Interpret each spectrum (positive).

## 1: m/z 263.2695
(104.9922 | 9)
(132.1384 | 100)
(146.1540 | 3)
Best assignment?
Ion formula probably C14H35N2O2+. Estimated probability 0.74. Observed at 30.8 min.
Peak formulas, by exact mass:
  132.1384: C7H18NO+ (C7H17NO lost)

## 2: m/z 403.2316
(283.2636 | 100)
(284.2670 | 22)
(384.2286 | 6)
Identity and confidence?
Formula candidates: C20H35O8+ (score 0.09, explains 51%). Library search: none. Observed at 30.6 min.

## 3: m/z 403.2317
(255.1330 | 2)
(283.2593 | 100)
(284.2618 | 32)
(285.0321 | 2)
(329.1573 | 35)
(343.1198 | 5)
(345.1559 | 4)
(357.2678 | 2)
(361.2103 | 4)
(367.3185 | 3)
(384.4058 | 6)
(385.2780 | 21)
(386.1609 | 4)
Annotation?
Ion formula probably C20H35O8+. This scan alone may not settle the call. Observed at 30.8 min.

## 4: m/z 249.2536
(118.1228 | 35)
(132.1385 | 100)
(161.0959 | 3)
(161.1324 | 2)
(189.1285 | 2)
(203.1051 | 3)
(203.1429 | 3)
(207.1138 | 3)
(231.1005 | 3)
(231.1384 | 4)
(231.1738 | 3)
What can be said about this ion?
Low-mass fragments fit 132.1385 C7H18NO+, 118.1228 C6H16NO+. Formula: undetermined. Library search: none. Observed at 30.9 min.

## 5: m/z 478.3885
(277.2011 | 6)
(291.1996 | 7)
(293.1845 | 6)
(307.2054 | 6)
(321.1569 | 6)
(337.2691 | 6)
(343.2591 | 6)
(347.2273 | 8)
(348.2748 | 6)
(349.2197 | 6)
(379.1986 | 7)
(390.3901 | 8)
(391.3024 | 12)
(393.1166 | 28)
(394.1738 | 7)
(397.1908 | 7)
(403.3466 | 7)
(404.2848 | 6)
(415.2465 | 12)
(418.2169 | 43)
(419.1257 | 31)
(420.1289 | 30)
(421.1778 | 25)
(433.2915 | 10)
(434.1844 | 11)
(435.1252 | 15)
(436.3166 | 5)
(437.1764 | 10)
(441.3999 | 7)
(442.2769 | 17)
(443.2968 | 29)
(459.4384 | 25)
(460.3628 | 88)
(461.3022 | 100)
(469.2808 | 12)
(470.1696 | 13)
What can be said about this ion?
Ion formula probably C29H52NO4+. This scan alone may not settle the call. Observed at 30.7 min.

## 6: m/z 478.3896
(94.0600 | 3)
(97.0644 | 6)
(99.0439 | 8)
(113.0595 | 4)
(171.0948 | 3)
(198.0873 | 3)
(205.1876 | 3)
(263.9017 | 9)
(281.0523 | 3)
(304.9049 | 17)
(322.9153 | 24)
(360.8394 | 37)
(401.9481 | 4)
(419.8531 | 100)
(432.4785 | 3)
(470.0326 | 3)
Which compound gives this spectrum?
Ion formula probably C29H52NO4+. This scan alone may not settle the call. Some main peaks are unassigned, so the spectrum may be mixed. Observed at 30.9 min.

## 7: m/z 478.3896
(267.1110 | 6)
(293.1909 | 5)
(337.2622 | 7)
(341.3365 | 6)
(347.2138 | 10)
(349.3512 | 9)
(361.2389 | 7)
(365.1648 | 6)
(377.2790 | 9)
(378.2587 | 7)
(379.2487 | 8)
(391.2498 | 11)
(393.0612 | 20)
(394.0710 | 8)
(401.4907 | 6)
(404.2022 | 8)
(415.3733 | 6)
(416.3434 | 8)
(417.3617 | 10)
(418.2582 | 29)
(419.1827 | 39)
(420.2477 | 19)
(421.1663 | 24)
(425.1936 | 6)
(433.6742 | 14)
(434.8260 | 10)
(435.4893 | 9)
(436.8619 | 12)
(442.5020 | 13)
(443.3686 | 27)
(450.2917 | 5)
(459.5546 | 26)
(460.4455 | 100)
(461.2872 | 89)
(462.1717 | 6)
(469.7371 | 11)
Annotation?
Ion formula probably C29H52NO4+. This scan alone may not settle the call. Observed at 30.9 min.

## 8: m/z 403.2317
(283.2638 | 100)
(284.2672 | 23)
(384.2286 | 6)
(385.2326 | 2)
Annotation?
Ion formula probably C20H35O8+. Estimated probability 0.54. Observed at 30.8 min.

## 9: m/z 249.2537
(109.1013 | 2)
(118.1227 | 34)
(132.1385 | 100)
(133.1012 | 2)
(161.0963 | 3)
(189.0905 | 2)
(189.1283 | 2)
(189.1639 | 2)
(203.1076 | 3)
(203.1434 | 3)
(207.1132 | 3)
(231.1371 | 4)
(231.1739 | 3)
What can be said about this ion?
Low-mass fragments fit 132.1385 C7H18NO+, 118.1227 C6H16NO+. Formula: undetermined. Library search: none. Observed at 30.8 min.

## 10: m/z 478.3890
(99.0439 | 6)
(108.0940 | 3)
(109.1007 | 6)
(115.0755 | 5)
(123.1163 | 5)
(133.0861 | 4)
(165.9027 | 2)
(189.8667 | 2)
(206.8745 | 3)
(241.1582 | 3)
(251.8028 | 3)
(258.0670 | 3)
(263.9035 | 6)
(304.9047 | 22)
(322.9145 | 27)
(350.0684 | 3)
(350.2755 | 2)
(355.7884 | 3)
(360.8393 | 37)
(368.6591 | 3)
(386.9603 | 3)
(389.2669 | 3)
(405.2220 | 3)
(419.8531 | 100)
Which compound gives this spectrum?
Ion formula probably C29H52NO4+. This scan alone may not settle the call. Some main peaks are unassigned, so the spectrum may be mixed. Observed at 31.0 min.

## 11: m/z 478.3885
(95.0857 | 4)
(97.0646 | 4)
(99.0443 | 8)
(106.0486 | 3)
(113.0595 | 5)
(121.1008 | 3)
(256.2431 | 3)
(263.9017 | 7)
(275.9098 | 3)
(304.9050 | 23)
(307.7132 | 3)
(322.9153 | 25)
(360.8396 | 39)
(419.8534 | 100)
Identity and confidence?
Ion formula probably C29H52NO4+. This scan alone may not settle the call. Some main peaks are unassigned, so the spectrum may be mixed. Observed at 30.7 min.

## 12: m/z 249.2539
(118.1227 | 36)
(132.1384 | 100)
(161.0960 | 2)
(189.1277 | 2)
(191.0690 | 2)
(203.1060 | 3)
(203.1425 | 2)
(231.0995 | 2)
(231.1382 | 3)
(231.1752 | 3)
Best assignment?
Low-mass fragments fit 132.1384 C7H18NO+, 118.1227 C6H16NO+. Formula: undetermined. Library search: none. Observed at 31.0 min.

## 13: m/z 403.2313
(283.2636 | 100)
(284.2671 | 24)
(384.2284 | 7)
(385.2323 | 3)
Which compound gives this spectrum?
Ion formula probably C20H35O8+. This scan alone may not settle the call. Estimated probability 0.53. Observed at 30.9 min.

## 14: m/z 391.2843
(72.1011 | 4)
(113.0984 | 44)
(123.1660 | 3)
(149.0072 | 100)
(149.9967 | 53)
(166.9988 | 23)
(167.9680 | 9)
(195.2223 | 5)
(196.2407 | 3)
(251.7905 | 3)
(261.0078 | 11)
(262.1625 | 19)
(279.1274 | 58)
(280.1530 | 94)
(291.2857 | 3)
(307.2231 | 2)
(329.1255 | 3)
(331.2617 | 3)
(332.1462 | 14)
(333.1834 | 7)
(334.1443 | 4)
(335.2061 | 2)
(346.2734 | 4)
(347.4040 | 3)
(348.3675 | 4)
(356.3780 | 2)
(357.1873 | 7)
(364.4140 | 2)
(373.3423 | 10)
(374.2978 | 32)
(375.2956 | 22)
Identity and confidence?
Ion formula probably C24H39O4+. This scan alone may not settle the call. Some main peaks are unassigned, so the spectrum may be mixed. Observed at 30.7 min.

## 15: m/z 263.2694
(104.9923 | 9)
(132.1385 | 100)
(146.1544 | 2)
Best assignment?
Ion formula probably C14H35N2O2+. Estimated probability 0.74. Observed at 30.7 min.
Peak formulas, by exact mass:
  132.1385: C7H18NO+ (C7H17NO lost)

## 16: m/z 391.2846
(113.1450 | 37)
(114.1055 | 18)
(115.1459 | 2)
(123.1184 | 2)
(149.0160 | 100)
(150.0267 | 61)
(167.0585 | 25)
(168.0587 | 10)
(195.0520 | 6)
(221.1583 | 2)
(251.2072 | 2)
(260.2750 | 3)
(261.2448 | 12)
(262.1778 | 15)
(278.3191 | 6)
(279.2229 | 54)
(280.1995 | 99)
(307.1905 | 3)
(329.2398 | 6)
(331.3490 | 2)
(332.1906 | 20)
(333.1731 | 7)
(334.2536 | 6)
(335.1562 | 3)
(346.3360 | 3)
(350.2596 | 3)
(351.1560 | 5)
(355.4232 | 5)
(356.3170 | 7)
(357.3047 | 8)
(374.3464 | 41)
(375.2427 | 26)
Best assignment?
Composition C24H39O4+; not identified further. This scan alone may not settle the call. Some main peaks are unassigned, so the spectrum may be mixed. Observed at 31.0 min.

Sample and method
MS platform: LTQ Velos ETD
Study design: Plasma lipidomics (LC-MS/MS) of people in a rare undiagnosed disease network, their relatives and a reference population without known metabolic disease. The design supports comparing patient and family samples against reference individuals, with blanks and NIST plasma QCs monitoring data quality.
Run type: pooled QC
Method: LC-MS/MS lipidomics positive mode
Study: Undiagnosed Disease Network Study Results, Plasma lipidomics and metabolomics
